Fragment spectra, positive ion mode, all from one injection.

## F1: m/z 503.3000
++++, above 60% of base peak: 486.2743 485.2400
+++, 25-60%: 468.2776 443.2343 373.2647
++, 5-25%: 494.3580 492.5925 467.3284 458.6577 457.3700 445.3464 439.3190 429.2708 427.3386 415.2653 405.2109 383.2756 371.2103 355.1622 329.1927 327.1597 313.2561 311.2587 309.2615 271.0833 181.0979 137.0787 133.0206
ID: Best ion formula, uncertain: C29H43O7+. This scan alone may not settle the call. Eluted at 0.6 min.

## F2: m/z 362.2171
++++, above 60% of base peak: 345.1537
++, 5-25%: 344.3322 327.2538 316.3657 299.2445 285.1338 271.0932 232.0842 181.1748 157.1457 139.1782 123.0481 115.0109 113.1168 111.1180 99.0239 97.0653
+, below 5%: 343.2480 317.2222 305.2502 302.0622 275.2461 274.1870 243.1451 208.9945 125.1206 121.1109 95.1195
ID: Ion formula C17H32NO7+; adduct and structure open. This scan alone may not settle the call. Eluted at 0.7 min.

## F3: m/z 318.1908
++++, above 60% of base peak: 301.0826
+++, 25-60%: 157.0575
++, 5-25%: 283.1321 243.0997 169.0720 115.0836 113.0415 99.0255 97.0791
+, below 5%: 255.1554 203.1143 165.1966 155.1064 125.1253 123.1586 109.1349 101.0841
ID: Ion formula C15H28NO6+; adduct and structure open. This scan alone may not settle the call. Some main peaks are unassigned, so the spectrum may be mixed. Eluted at 0.8 min.

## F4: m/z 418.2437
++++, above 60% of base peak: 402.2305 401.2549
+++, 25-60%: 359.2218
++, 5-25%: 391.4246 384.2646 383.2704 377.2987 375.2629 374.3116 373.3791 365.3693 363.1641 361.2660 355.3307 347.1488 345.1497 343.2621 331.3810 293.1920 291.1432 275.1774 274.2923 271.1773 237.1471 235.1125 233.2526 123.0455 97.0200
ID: Best ion formula, uncertain: C20H36NO8+. This scan alone may not settle the call. Some main peaks are unassigned, so the spectrum may be mixed. Eluted at 0.9 min.

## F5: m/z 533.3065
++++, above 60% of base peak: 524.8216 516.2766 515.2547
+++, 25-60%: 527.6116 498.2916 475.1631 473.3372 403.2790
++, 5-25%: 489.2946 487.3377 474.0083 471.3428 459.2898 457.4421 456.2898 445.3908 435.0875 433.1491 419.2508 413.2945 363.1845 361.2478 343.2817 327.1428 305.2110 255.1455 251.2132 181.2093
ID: Best ion formula, uncertain: C25H45N2O10+. This ion alone may not settle the call. Eluted at 1.0 min.

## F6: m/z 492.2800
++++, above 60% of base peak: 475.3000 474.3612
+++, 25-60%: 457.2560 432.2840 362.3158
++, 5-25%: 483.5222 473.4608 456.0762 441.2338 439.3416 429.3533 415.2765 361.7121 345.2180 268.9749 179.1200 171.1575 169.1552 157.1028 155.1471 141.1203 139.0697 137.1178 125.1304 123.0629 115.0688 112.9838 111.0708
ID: Ion formula C23H42NO10+; adduct and structure open. This scan alone may not settle the call. Some main peaks are unassigned, so the spectrum may be mixed. Eluted at 1.0 min.

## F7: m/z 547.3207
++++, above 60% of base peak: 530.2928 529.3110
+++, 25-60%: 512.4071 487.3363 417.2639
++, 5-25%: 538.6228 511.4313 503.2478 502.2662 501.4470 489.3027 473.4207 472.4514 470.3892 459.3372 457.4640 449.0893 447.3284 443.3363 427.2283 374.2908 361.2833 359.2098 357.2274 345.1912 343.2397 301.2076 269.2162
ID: Best ion formula, uncertain: C25H44N6NaO6+. Estimated probability 0.52. Eluted at 1.1 min.
Assigned peaks: 530.2928 C25H41N5NaO6+ (loss of NH3); 529.3110 C25H42N6NaO5+ (loss of H2O); 489.3027 C24H42N4NaO5+ (loss of CH2N2O); 443.3363 C24H44N4NaO2+; 361.2833 C20H38N2NaO2+; 345.1912 C18H25N4O3+

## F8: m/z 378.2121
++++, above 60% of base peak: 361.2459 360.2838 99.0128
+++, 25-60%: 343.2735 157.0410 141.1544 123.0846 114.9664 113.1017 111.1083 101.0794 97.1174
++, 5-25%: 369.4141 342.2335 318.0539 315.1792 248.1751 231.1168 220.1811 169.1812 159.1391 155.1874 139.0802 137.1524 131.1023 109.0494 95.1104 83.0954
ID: Ion formula C17H32NO8+; adduct and structure open. This scan alone may not settle the call. Some main peaks are unassigned, so the spectrum may be mixed. Eluted at 1.1 min.

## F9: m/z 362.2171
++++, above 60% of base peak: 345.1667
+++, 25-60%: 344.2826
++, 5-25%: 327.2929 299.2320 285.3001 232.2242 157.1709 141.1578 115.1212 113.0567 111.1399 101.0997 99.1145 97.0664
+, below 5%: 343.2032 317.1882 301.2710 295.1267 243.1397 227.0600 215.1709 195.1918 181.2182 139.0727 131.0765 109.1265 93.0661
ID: Ion formula C17H32NO7+; adduct and structure open. This scan alone may not settle the call. Some main peaks are unassigned, so the spectrum may be mixed. Eluted at 1.1 min.

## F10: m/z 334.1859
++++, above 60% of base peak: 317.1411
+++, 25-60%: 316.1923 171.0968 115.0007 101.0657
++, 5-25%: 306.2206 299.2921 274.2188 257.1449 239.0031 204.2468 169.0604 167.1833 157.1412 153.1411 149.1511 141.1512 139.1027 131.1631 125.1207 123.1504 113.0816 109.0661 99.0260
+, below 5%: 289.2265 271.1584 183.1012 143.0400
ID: By mass alone: 169.0604 C7H9N2O3+, 113.0816 C4H9N4+. No confident formula. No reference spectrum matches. Eluted at 1.1 min.

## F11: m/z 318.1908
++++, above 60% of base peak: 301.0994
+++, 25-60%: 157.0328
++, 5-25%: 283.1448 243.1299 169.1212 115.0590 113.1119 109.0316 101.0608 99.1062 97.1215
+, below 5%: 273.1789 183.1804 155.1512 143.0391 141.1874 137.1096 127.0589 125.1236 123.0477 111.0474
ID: Ion formula C15H28NO6+; adduct and structure open. This scan alone may not settle the call. Some main peaks are unassigned, so the spectrum may be mixed. Eluted at 1.1 min.

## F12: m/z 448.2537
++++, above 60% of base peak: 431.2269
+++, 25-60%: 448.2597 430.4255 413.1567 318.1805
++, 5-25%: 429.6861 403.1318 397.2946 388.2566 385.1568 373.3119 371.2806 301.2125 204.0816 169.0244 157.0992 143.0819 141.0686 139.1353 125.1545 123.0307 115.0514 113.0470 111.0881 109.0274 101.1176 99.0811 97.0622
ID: Precursor loses NH3 to 431.2269. By mass alone: 169.0244 C6H5N2O4+, 143.0819 C6H11N2O2+. No confident formula. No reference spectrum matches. Eluted at 1.1 min.

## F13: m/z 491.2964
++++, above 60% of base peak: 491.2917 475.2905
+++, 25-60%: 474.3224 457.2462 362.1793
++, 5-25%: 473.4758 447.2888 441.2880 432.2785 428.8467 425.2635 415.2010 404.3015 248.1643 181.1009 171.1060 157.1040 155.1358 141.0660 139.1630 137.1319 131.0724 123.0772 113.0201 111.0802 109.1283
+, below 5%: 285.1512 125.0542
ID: By mass alone: 141.0660 C6H9N2O2+, 137.1319 C10H17+, 111.0802 C7H11O+. No confident formula. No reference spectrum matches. Eluted at 1.4 min.

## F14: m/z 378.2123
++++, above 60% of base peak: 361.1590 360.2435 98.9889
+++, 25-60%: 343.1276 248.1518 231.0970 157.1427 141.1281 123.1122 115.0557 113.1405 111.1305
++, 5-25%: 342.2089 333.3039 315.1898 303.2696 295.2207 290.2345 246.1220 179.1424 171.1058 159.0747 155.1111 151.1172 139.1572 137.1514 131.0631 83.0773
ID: Best ion formula, uncertain: C17H32NO8+. This scan alone may not settle the call. Some main peaks are unassigned, so the spectrum may be mixed. Eluted at 1.4 min.

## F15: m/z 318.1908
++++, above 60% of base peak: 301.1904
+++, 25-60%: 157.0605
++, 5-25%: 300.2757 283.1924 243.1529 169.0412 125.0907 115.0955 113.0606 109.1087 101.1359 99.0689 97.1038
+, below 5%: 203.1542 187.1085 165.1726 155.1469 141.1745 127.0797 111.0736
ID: Ion formula C15H28NO6+; adduct and structure open. This scan alone may not settle the call. Eluted at 1.5 min.

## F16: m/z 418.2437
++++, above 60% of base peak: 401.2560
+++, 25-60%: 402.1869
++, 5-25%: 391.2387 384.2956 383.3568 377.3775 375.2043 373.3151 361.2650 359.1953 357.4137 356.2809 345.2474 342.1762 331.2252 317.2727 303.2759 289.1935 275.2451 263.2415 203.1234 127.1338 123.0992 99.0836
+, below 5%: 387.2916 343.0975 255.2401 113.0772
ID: Best ion formula, uncertain: C20H36NO8+. This scan alone may not settle the call. Some main peaks are unassigned, so the spectrum may be mixed. Eluted at 1.5 min.

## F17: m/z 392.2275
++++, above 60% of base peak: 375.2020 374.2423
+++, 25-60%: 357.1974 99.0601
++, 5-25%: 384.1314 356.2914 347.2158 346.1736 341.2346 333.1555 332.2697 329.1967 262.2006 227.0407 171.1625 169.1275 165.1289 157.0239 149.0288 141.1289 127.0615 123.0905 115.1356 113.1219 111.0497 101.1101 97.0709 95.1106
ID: Best ion formula, uncertain: C19H30N5O4+. This scan alone may not settle the call. Eluted at 1.6 min.

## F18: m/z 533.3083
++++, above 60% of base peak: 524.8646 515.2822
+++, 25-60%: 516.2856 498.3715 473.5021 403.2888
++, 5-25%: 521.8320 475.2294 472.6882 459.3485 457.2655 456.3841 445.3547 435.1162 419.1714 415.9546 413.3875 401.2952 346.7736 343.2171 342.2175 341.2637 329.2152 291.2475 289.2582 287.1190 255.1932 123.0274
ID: Best ion formula, uncertain: C28H46NaO8+. This scan alone may not settle the call. Eluted at 1.7 min.

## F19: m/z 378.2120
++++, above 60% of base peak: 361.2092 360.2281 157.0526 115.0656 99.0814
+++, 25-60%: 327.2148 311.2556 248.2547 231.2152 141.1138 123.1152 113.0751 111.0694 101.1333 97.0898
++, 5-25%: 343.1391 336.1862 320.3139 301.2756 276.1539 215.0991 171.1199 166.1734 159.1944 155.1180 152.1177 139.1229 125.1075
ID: By mass alone: 155.1180 C8H15N2O+, 152.1177 C8H14N3+, 139.1229 C8H15N2+, 125.1075 C7H13N2+. No confident formula. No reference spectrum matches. Eluted at 1.8 min.

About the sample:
Instrument: LTQ Velos ETD
Preparation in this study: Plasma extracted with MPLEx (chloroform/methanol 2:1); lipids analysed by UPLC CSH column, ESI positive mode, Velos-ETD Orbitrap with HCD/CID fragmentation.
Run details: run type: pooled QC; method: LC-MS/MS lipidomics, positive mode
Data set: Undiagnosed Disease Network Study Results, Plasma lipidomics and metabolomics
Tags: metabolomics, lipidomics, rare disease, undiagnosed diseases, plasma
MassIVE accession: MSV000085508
